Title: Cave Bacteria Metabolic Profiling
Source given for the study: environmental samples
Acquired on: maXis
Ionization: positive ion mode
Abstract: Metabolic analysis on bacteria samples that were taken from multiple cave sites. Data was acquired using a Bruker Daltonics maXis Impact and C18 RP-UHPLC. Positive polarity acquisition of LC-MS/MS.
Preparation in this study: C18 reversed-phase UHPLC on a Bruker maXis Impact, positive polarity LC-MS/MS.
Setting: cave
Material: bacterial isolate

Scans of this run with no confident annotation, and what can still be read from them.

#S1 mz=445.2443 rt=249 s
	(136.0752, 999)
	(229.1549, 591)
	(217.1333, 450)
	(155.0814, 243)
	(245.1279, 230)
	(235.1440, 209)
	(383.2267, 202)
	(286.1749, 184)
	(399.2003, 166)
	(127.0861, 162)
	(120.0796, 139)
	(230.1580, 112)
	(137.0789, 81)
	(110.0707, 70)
Precursor loses C2H6O to 399.2003. Tentative formulas, best first: C23H33N4O5+ (score 0.10, explains 96%). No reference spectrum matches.

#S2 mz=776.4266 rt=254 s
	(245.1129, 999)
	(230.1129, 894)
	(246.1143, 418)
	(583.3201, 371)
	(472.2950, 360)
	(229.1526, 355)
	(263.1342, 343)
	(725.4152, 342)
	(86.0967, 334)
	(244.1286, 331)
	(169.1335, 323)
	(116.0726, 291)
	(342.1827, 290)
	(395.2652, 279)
By mass alone: 116.0726 C5H10NO2+, 86.0967 C5H12N+. Commonly read as 86.0967 (leucine or isoleucine immonium), though other structures fit. No confident formula. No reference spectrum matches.

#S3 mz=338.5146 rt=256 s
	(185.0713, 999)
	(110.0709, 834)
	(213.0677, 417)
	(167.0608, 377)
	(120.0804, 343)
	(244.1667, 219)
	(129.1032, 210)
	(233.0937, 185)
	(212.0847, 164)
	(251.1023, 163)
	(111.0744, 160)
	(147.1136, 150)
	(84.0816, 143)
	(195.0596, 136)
By mass alone: 84.0816 C5H10N+. No confident formula. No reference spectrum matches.

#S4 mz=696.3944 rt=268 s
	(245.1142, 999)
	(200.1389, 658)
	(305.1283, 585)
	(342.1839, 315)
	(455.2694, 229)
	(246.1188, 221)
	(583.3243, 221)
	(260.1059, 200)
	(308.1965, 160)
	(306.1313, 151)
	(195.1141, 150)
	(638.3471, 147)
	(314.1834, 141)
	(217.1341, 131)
No confident formula. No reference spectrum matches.

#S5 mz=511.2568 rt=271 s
	(227.1191, 999) [C14H15N2O+]
	(255.1131, 824) [C15H15N2O2+]
	(229.1528, 310) [C11H21N2O3+]
	(256.1123, 203) [C19H14N+]
	(422.1990, 190) [C25H28NO5+ (loss of C2H7N3O)]
	(172.0934, 186)
	(283.1138, 185)
	(479.2600, 158)
	(441.1738, 144) [C22H25N4O6+ (loss of C5H10)]
	(86.0936, 142)
	(394.6870, 142)
	(215.1370, 138) [C10H19N2O3+]
	(116.0686, 134)
	(430.1890, 130)
C27H35N4O6+; most likely C27H34N4O6 as [M+H]+. No structure assigned. This scan alone may not settle the call. Confidence 0.87.

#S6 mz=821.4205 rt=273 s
	(821.4194, 999) [C41H57N8O10+ (precursor)]
	(793.4233, 484) [C40H57N8O9+ (loss of CO)]
	(457.2056, 355)
	(183.1487, 321) [C10H19N2O+]
	(337.2239, 245)
	(211.1414, 229)
	(365.2181, 211)
	(252.1384, 178) [C17H18NO+]
	(155.0807, 174)
	(230.1140, 171)
	(172.1114, 169) [C12H14N+]
	(263.1436, 163)
	(429.2162, 157)
	(244.1266, 145)
C41H57N8O10+; most likely C41H56N8O10 as [M+H]+. No structure assigned. This scan alone may not settle the call. Confidence 0.74.

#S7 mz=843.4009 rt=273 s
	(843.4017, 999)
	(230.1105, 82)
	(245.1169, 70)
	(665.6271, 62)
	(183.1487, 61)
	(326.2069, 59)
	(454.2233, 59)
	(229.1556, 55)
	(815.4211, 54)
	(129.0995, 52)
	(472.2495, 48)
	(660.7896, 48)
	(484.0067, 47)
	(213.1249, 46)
C41H56N8NaO10+; most likely C41H56N8O10 as [M+Na]+. No structure assigned. This ion alone may not settle the call. Confidence 0.74.

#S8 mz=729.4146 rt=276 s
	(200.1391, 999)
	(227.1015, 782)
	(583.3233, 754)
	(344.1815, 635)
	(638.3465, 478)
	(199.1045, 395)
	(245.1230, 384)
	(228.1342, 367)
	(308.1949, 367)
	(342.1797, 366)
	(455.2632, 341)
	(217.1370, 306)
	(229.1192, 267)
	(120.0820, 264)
Precursor loses C3H9NO2 to 638.3465. No confident formula. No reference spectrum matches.

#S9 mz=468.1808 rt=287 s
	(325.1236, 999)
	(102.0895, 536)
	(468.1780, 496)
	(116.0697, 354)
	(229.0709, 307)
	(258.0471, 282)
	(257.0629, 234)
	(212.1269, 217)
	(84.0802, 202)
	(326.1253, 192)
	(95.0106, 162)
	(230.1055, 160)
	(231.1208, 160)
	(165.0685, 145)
By mass alone: 116.0697 C5H10NO2+, 84.0802 C5H10N+. Commonly read as 84.0802 (lysine or pipecolate immonium), though other structures fit. No confident formula. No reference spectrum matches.

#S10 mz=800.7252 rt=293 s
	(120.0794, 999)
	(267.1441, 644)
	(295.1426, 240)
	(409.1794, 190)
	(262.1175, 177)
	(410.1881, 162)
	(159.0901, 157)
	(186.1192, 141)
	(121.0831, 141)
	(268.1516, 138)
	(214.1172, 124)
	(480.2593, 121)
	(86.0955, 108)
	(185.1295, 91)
By mass alone: 86.0955 C5H12N+. No confident formula. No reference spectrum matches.

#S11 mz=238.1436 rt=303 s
	(178.1215, 999) [C11H16NO+ (loss of C2H4O2)]
	(136.1114, 393) [C9H14N+ (loss of C4H6O3)]
	(179.1237, 339)
	(148.0728, 294)
	(109.0638, 226) [C7H9O+ (loss of C6H11NO2)]
	(137.0992, 185)
	(238.1406, 149)
	(162.0950, 128)
	(150.1280, 125) [C10H16N+ (loss of C3H4O3)]
	(119.0833, 97)
	(91.0550, 97) [C7H7+ (loss of C6H13NO3)]
	(121.0886, 88)
	(181.0966, 88)
	(109.1001, 85) [C8H13+ (loss of C5H7NO3)]
Ion formula probably C13H20NO3+. Confidence 0.67.

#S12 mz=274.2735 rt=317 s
	(274.2742, 999) [C16H36NO2+ (precursor)]
	(256.2625, 230) [C16H34NO+ (loss of H2O)]
	(106.0862, 155) [C4H12NO2+ (loss of C12H24)]
	(88.0757, 68) [C4H10NO+ (loss of C12H26O)]
	(212.2338, 67)
	(102.0899, 52) [C5H12NO+ (loss of C11H24O)]
	(257.2654, 39)
	(181.0946, 35)
	(230.2472, 32) [C14H32NO+ (loss of C2H4O)]
	(91.0601, 29)
	(105.0329, 29)
	(103.0531, 29)
	(140.9836, 26)
	(155.0870, 26)
Ion formula probably C16H36NO2+. Confidence 0.90.
Candidates, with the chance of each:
Palmitic acid, CCCCCCCCCCCCCCCC(=O)O as [M+NH4]+: 0.30
Lauryldiethanolamine, CCCCCCCCCCCCN(CCO)CCO as [M+H]+: 0.15
Methyl pentadecanoate, CCCCCCCCCCCCCCC(=O)OC as [M+NH4]+: 0.05
other: 0.50

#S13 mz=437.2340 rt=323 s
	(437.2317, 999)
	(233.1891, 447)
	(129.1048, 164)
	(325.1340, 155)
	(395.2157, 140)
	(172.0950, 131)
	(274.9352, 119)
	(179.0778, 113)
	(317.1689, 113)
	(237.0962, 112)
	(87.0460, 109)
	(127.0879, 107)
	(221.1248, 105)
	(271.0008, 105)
By mass alone: 87.0460 C4H7O2+. No confident formula. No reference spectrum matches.

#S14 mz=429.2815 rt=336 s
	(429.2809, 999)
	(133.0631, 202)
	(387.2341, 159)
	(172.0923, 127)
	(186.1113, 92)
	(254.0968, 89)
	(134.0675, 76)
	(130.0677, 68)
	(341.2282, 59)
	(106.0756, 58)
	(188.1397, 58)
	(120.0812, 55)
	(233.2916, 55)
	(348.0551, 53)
Precursor loses C3H6 to 387.2341. No confident formula. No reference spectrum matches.

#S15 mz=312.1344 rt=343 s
	(185.0710, 999) [C11H9N2O+ (loss of C6H9NO2)]
	(167.0609, 866) [C11H7N2+ (loss of C6H11NO3)]
	(266.1287, 475) [C16H16N3O+ (loss of CH2O2)]
	(213.0645, 284) [C12H9N2O2+ (loss of C5H9NO)]
	(248.1191, 203) [C16H14N3+ (loss of CH2O2 + H2O)]
	(168.0624, 184)
	(267.1317, 168)
	(195.0563, 131) [C12H7N2O+ (loss of C5H11NO2)]
	(186.0737, 117)
	(140.0489, 117) [C10H6N+ (loss of C7H12N2O3)]
	(214.0685, 84)
	(194.0715, 74) [C12H8N3+ (loss of C5H10O3)]
	(181.0757, 69) [C12H9N2+ (loss of C5H9NO3)]
	(312.1324, 56) [C17H18N3O3+ (precursor)]
[M+H]+ of C17H17N3O3; best candidate, uncertain: CC(C)C(NC(=O)c1cc2c(cn1)[nH]c1ccccc12)C(=O)O. Confidence 0.56.
Candidates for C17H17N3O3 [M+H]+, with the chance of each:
CC(C)C(NC(=O)c1cc2c(cn1)[nH]c1ccccc12)C(=O)O: 0.56
CC(C)C(NC(=O)c1nccc2c1[nH]c1ccccc12)C(=O)O (in silico): 0.05
other: 0.39
